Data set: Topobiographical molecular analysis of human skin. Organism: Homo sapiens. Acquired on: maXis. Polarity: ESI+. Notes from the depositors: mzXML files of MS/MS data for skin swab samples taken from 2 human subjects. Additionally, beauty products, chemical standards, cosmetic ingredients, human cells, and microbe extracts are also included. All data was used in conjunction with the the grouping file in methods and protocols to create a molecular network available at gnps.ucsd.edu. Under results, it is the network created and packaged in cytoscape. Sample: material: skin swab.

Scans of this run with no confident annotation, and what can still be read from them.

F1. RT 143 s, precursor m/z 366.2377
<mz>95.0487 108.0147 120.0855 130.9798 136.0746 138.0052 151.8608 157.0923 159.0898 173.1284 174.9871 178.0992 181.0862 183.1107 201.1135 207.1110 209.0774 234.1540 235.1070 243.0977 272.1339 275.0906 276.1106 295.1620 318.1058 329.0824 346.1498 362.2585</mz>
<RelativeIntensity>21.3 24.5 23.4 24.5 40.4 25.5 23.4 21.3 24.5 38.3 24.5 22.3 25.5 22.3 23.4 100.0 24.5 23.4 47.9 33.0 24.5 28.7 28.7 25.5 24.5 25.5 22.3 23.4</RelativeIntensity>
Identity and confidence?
Best ion formula, uncertain: C22H33NNaO2+. Another ion of the same compound would help confirm this.

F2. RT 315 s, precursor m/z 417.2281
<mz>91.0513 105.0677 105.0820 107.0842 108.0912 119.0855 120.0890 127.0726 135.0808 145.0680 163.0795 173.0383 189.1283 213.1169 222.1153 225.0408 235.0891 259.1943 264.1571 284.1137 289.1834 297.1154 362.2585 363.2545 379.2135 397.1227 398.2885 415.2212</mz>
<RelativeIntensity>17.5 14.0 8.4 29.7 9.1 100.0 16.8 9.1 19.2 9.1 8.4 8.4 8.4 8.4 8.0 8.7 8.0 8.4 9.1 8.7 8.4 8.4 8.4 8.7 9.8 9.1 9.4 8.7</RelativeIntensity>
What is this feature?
Best ion formula, uncertain: C24H33O6+. (p = 0.62).
Fragment ions: m/z 379.2135 C21H31O6+ (loss of C3H2); m/z 225.0408 C10H9O6+; m/z 189.1283 C13H17O+; m/z 135.0808 C9H11O+; m/z 119.0855 C9H11+; m/z 107.0842 C8H11+; m/z 105.0677 C8H9+

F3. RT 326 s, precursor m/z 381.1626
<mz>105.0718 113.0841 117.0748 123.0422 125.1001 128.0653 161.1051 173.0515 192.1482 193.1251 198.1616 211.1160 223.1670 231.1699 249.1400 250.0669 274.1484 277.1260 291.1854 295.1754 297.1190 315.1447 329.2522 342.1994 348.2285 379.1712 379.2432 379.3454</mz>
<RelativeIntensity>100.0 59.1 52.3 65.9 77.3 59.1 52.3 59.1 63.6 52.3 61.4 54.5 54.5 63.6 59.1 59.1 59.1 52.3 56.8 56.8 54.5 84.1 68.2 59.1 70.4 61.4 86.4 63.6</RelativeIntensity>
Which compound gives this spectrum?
Best ion formula, uncertain: C21H26NaO5+. Another ion of the same compound would help confirm this.

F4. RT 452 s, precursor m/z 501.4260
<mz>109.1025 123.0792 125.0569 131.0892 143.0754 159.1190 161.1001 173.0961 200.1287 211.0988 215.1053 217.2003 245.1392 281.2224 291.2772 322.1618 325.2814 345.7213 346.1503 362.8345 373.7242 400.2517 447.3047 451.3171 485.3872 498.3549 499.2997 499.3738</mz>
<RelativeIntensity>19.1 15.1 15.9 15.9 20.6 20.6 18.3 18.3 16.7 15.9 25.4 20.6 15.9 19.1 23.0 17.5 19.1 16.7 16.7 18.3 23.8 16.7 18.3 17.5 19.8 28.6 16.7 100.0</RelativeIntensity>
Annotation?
Best ion formula, uncertain: C28H57N2O5+. Another ion of the same compound would help confirm this.
